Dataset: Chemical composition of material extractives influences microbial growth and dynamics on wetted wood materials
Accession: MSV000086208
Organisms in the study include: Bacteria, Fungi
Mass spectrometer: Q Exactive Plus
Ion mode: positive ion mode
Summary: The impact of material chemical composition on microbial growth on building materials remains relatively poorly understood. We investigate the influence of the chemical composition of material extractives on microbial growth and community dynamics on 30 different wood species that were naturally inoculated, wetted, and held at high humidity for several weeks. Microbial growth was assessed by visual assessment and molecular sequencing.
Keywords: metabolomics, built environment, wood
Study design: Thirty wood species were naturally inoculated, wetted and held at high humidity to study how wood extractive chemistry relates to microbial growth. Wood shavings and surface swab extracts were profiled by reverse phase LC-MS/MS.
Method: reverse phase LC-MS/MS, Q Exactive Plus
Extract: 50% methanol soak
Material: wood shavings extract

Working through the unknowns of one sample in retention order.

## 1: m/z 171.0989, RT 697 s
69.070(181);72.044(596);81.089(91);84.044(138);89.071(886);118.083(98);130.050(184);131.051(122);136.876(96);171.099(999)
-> Unassigned.

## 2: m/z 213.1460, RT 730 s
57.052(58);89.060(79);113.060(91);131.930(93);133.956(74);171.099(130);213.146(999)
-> Composition C10H22NaO3+; not identified further. This ion alone may not settle the call.

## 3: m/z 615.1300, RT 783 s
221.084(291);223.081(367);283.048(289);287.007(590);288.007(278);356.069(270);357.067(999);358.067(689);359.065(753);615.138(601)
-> Candidate ion formulas, none certain: C24H27N2O17+ 0.08.

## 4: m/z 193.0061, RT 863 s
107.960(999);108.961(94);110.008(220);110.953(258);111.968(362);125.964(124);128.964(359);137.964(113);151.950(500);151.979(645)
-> Reads as inorganic or metal-containing ion. Estimated probability 0.80.

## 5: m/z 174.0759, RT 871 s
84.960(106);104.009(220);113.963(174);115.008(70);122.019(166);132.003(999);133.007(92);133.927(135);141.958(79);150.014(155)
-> Tentative composition C7H12NO4+. This spectrum alone may not be enough to confirm it. Some main peaks are unassigned, so the spectrum may be mixed.
